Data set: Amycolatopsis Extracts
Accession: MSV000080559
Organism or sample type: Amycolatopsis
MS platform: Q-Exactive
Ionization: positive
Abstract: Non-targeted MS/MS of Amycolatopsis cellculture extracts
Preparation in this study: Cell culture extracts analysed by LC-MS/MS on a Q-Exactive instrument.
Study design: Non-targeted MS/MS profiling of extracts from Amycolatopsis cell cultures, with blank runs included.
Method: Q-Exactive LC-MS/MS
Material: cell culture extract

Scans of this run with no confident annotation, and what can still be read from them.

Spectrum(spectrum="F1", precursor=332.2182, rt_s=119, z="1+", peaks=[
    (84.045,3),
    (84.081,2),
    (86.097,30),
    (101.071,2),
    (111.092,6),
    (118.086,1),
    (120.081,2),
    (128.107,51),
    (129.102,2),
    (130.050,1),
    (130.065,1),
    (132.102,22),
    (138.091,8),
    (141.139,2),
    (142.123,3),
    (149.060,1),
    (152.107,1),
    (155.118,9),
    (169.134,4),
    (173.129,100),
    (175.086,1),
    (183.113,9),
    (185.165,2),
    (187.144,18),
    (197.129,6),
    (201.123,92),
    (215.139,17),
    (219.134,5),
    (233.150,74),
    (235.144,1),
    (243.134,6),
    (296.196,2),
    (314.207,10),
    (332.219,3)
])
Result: Ion C15H30N3O5+, likely [M+H]+ of C15H29N3O5; structure open. Class: Polypeptides. (p = 1.00).
Candidates for C15H29N3O5 [M+H]+, with the chance of each: 0.08 Val-Thr-Ile, CCC(C)C(NC(=O)C(NC(=O)C(N)C(C)C)C(C)O)C(=O)O; 0.06 Val-Thr-Leu, CC(C)CC(NC(=O)C(NC(=O)C(N)C(C)C)C(C)O)C(=O)O; 0.86 none of these
Peak assignments: 86.097 C5H12N+; 111.092 C6H11N2+; 128.107 C7H14NO+; 132.102 C6H14NO2+; 138.091 C8H12NO+; 155.118 C8H15N2O+; 169.134 C9H17N2O+; 173.129 C8H17N2O2+; 183.113 C9H15N2O2+; 187.144 C9H19N2O2+; 197.129 C10H17N2O2+; 201.123 C9H17N2O3+; 215.139 C10H19N2O3+; 219.134 C9H19N2O4+; 233.150 C10H21N2O4+ loss of C5H9NO; 243.134 C11H19N2O4+ loss of C4H11NO; 314.207 C15H28N3O4+ loss of H2O; 332.219 precursor

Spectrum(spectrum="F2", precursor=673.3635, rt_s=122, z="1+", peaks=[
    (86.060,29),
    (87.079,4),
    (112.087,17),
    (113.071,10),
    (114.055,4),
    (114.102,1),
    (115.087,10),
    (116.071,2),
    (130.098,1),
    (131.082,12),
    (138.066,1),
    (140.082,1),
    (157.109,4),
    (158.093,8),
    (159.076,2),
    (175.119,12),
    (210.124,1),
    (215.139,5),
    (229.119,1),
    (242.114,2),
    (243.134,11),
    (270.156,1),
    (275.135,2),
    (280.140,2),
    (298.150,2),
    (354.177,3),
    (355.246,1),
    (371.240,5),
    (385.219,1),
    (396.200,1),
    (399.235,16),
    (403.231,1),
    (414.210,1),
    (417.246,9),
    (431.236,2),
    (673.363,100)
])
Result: Ion C27H49N10O10+, likely [M+H]+ of C27H48N10O10; structure open. This scan alone may not settle the call. (p = 0.76).
Candidates for C27H48N10O10 [M+H]+, with the chance of each: 0.17 Salinichelin C, CCC(=O)NC(CCCN(O)C(C)=O)C(=O)NC(CCCN=C(N)N)C(=O)N(O)CCCC1NC(=O)C(CCCN(O)C=O)NC1=O; 0.03 CCCC(=O)NC(CCCN(O)C=O)C(=O)NC(CCCNC(=N)N)C(=O)N(O)CCCC1NC(=O)C(CCCN(O)C=O)NC1=O (in silico); 0.80 none of these
Peak assignments: 86.060 C4H8NO+; 112.087 C5H10N3+; 113.071 C5H9N2O+; 114.055 C5H8NO2+; 114.102 C5H12N3+; 115.087 C5H11N2O+; 116.071 C5H10NO2+; 131.082 C5H11N2O2+; 138.066 C6H8N3O+; 157.109 C6H13N4O+; 158.093 C6H12N3O2+; 159.076 C6H11N2O3+; 175.119 C6H15N4O2+; 215.139 C10H19N2O3+; 243.134 C11H19N2O4+; 275.135 C10H19N4O5+; 673.363 precursor

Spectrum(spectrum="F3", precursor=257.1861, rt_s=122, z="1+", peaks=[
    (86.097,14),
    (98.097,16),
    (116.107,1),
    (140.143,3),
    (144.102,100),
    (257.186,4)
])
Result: Ion C13H25N2O3+, likely [M+H]+ of C13H24N2O3; structure open. Class: Carboxylic acids and derivatives. (p = 0.85).
Candidates for C13H24N2O3 [M+H]+, with the chance of each: 0.10 1-(2-amino-4-methylpentanoyl)azepane-2-carboxylic acid, CC(C)CC(N)C(=O)N1CCCCCC1C(=O)O; 0.90 none of these
Peak assignments: 86.097 C5H12N+; 98.097 C6H12N+; 144.102 C7H14NO2+; 257.186 precursor

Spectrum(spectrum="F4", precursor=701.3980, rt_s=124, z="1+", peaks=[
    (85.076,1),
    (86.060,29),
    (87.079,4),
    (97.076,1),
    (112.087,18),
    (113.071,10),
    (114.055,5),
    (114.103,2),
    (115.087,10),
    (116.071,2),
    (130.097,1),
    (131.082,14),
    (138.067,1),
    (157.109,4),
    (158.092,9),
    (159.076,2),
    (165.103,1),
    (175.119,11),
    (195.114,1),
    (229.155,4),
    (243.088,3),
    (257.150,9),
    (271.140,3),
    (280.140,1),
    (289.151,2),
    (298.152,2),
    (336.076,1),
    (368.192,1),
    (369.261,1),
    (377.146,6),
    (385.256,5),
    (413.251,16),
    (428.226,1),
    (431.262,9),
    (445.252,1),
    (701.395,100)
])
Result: Low-mass fragments fit 159.076 C6H11N2O3+, 131.082 C5H11N2O2+, 116.071 C5H10NO2+, 115.087 C5H11N2O+, 114.055 C5H8NO2+, 113.071 C5H9N2O+, 86.060 C4H8NO+.

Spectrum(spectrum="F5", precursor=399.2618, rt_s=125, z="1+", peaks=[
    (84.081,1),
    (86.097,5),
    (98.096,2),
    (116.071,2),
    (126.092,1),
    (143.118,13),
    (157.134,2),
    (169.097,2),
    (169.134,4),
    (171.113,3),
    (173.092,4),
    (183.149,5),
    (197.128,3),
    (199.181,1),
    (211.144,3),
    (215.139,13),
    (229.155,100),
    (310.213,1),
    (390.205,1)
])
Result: Tentatively CCC(C)C(NC(=O)C1CCCN1C(=O)C(NC(=O)C(C)N)C(C)C)C(=O)O or a related isomer (C19H34N4O5, [M+H]+). (p = 0.51).
Candidates for C19H34N4O5 [M+H]+, with the chance of each: 0.17 CCC(C)C(NC(=O)C1CCCN1C(=O)C(NC(=O)C(C)N)C(C)C)C(=O)O; 0.83 none of these
Peak assignments: 86.097 C5H12N+; 143.118 C7H15N2O+; 169.134 C9H17N2O+; 183.149 C10H19N2O+; 215.139 C10H19N2O3+; 229.155 C11H21N2O3+

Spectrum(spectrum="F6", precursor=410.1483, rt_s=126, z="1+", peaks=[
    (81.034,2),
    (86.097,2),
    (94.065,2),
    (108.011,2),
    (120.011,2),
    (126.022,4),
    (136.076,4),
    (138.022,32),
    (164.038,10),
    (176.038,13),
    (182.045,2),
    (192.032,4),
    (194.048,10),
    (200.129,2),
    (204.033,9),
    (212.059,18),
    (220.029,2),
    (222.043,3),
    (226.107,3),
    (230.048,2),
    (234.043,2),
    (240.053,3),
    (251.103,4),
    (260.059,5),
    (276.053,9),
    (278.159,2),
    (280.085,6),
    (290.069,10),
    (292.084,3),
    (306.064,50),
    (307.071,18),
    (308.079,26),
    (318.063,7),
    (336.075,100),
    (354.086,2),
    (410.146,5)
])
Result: Formula candidates: C16H28NO9S+ (94% of fragment height).

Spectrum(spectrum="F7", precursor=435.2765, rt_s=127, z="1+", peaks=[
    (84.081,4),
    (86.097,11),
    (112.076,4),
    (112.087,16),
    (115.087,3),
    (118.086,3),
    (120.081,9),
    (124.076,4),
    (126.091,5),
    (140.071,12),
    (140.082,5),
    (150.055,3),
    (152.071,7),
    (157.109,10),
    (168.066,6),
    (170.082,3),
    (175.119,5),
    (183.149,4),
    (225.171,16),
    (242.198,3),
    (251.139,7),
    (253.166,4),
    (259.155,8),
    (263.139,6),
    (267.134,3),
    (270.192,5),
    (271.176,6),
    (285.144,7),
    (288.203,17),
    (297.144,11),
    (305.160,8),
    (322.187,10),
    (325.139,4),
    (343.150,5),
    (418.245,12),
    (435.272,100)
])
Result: Low-mass fragments fit 170.082 C8H12NO3+, 120.081 C8H10N+, 118.086 C5H12NO2+, 115.087 C5H11N2O+, 86.097 C5H12N+, 84.081 C5H10N+. Possible markers: 120.081 (phenylalanine immonium), 86.097 (leucine or isoleucine immonium), 84.081 (lysine or pipecolate immonium).

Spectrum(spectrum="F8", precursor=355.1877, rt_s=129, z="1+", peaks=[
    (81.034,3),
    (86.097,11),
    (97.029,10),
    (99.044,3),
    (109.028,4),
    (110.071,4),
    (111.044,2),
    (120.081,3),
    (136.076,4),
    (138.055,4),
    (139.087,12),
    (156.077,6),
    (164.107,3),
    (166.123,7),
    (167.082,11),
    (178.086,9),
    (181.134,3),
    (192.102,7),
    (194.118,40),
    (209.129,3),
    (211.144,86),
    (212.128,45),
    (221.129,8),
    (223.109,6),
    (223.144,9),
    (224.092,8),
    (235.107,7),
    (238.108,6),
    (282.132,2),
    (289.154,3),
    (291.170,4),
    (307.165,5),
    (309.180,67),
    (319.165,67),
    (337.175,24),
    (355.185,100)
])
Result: Ion C17H27N2O6+, likely [M+H]+ of C17H26N2O6; structure open. (p = 0.83).
Candidates for C17H26N2O6 [M+H]+, with the chance of each: 0.27 CC(C)CC1C(=O)N2CCCC2C2(O)OC(C(=O)O)(C(C)C)C(=O)N12; 0.73 none of these
Peak assignments: 86.097 C5H12N+; 97.029 C5H5O2+; 109.028 C6H5O2+; 136.076 C8H10NO+; 138.055 C7H8NO2+; 139.087 C7H11N2O+; 166.123 C10H16NO+; 167.082 C8H11N2O2+; 178.086 C10H12NO2+; 192.102 C11H14NO2+; 194.118 C11H16NO2+; 211.144 C11H19N2O2+; 212.128 C11H18NO3+; 221.129 C12H17N2O2+; 223.109 C11H15N2O3+; 223.144 C12H19N2O2+; 224.092 C11H14NO4+; 235.107 C12H15N2O3+; 238.108 C12H16NO4+; 291.170 C16H23N2O3+ loss of CH2O2 + H2O; 307.165 C16H23N2O4+ loss of CH4O2; 309.180 C16H25N2O4+ loss of CH2O2; 319.165 C17H23N2O4+ loss of 2 H2O; 337.175 C17H25N2O5+ loss of H2O; 355.185 precursor

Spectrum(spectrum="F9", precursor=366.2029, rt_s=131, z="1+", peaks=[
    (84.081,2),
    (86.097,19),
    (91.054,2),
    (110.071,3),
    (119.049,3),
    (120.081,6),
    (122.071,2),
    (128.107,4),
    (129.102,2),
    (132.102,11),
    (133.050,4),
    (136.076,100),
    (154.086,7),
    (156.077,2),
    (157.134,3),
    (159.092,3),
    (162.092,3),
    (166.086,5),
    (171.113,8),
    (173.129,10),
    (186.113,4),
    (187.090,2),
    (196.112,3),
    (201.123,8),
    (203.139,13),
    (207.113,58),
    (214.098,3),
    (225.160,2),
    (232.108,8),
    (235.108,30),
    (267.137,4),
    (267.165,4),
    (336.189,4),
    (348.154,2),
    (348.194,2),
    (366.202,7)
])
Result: Tentatively Ala-Tyr-Leu, CC(C)CC(NC(=O)C(Cc1ccc(O)cc1)NC(=O)C(C)N)C(=O)O or a related isomer (C18H27N3O5, [M+H]+). (p = 0.52).
Peak assignments: 86.097 C5H12N+; 120.081 C8H10N+; 132.102 C6H14NO2+; 136.076 C8H10NO+; 154.086 C8H12NO2+; 166.086 C9H12NO2+; 171.113 C8H15N2O2+; 173.129 C8H17N2O2+; 201.123 C9H17N2O3+; 203.139 C9H19N2O3+; 207.113 C11H15N2O2+; 232.108 C12H14N3O2+; 235.108 C12H15N2O3+; 366.202 precursor

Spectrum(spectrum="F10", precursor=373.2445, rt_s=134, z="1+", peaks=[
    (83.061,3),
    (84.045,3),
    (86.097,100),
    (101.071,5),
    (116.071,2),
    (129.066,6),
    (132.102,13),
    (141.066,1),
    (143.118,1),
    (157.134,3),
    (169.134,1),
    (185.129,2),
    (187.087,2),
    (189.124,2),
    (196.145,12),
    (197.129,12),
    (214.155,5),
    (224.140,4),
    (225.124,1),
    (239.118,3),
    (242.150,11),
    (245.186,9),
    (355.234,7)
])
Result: Tentatively Gln-Leu-Ile, CCC(C)C(NC(=O)C(CC(C)C)NC(=O)C(N)CCC(N)=O)C(=O)O or a related isomer (C17H32N4O5, [M+H]+). Class: Carboxylic acids and derivatives. (p = 0.51).
Peak assignments: 86.097 C5H12N+; 101.071 C4H9N2O+; 129.066 C5H9N2O2+; 132.102 C6H14NO2+; 196.145 C10H18N3O+; 197.129 C10H17N2O2+; 214.155 C10H20N3O2+; 224.140 C11H18N3O2+; 242.150 C11H20N3O3+; 245.186 C12H25N2O3+; 355.234 C17H31N4O4+ loss of H2O

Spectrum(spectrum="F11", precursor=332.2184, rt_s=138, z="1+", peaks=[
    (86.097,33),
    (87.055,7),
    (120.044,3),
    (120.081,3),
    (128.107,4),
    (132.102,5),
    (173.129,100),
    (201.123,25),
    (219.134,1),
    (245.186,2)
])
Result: Tentatively Ser-Ile-Leu, CCC(C)C(NC(=O)C(N)CO)C(=O)NC(CC(C)C)C(=O)O or a related isomer (C15H29N3O5, [M+H]+). Class: Carboxylic acids and derivatives. (p = 0.51).
Candidates for C15H29N3O5 [M+H]+, with the chance of each: 0.16 Ser-Ile-Ile, CCC(C)C(NC(=O)C(NC(=O)C(N)CO)C(C)CC)C(=O)O; 0.10 Ser-Ile-Leu, CCC(C)C(NC(=O)C(N)CO)C(=O)NC(CC(C)C)C(=O)O; 0.04 Ser-Leu-Leu, CC(C)CC(NC(=O)C(CC(C)C)NC(=O)C(N)CO)C(=O)O; 0.04 Ser-Leu-Ile, CCC(C)C(NC(=O)C(CC(C)C)NC(=O)C(N)CO)C(=O)O; 0.66 none of these
Peak assignments: 86.097 C5H12N+; 87.055 C3H7N2O+; 132.102 C6H14NO2+; 173.129 C8H17N2O2+; 201.123 C9H17N2O3+

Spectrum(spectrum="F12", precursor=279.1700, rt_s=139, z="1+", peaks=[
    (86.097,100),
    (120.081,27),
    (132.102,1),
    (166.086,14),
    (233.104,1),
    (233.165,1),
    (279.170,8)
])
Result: Tentatively H-Leu-Phe-OH, CC(C)CC(N)C(=O)NC(Cc1ccccc1)C(=O)O or a related isomer (C15H22N2O3, [M+H]+). Class: Carboxylic acids and derivatives. (p = 0.53).
Candidates for C15H22N2O3 [M+H]+, with the chance of each: 0.53 H-Leu-Phe-OH, CC(C)CC(N)C(=O)NC(Cc1ccccc1)C(=O)O; 0.06 H-Ile-Phe, CCC(C)C(N)C(=O)NC(Cc1ccccc1)C(=O)O; 0.41 none of these
Peak assignments: 86.097 C5H12N+; 120.081 C8H10N+; 166.086 C9H12NO2+; 279.170 precursor

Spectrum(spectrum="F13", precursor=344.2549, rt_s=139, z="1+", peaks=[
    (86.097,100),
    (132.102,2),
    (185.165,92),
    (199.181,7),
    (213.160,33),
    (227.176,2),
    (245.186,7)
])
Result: Tentatively Val-Leu-Ile, CCC(C)C(NC(=O)C(CC(C)C)NC(=O)C(N)C(C)C)C(=O)O or a related isomer (C17H33N3O4, [M+H]+). Class: Polypeptides. (p = 0.51).
Peak assignments: 86.097 C5H12N+; 185.165 C10H21N2O+; 199.181 C11H23N2O+; 213.160 C11H21N2O2+; 245.186 C12H25N2O3+ loss of C5H9NO

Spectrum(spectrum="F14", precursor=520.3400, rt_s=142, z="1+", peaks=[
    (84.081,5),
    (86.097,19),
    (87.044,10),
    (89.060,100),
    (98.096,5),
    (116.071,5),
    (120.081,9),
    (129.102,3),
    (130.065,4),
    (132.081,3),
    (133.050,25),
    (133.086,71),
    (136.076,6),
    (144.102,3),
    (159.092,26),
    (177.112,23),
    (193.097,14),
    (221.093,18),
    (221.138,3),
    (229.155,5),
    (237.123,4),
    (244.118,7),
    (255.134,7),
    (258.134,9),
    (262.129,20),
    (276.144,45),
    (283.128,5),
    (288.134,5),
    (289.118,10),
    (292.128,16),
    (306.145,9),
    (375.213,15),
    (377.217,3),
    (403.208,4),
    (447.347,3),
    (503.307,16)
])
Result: Low-mass fragments fit 159.092 C10H11N2+, 120.081 C8H10N+, 116.071 C5H10NO2+, 98.096 C6H12N+, 89.060 C4H9O2+, 87.044 C4H7O2+, 86.097 C5H12N+. Possible markers: 159.092 (tryptophan immonium), 89.060 (polyethylene glycol unit), 86.097 (leucine or isoleucine immonium).

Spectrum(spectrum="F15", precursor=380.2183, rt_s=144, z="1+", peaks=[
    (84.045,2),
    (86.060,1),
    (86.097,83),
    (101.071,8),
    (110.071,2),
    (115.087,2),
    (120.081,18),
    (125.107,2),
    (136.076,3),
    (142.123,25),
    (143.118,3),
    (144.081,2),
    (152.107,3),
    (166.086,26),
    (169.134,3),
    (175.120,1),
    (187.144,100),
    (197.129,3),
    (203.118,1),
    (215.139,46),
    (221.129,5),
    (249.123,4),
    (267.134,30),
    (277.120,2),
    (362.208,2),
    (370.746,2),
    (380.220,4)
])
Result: Tentatively Ile-Thr-Phe, CCC(C)C(N)C(=O)NC(C(=O)NC(Cc1ccccc1)C(=O)O)C(C)O or a related isomer (C19H29N3O5, [M+H]+). Class: Polypeptides. (p = 0.56).
Candidates for C19H29N3O5 [M+H]+, with the chance of each: 0.56 Ile-Thr-Phe, CCC(C)C(N)C(=O)NC(C(=O)NC(Cc1ccccc1)C(=O)O)C(C)O; 0.08 Leu-Thr-Phe, CC(C)CC(N)C(=O)NC(C(=O)NC(Cc1ccccc1)C(=O)O)C(C)O; 0.36 none of these
Peak assignments: 86.097 C5H12N+; 101.071 C4H9N2O+; 120.081 C8H10N+; 142.123 C8H16NO+; 166.086 C9H12NO2+; 187.144 C9H19N2O2+; 215.139 C10H19N2O3+; 221.129 C12H17N2O2+; 249.123 C13H17N2O3+; 267.134 C13H19N2O4+; 380.220 precursor
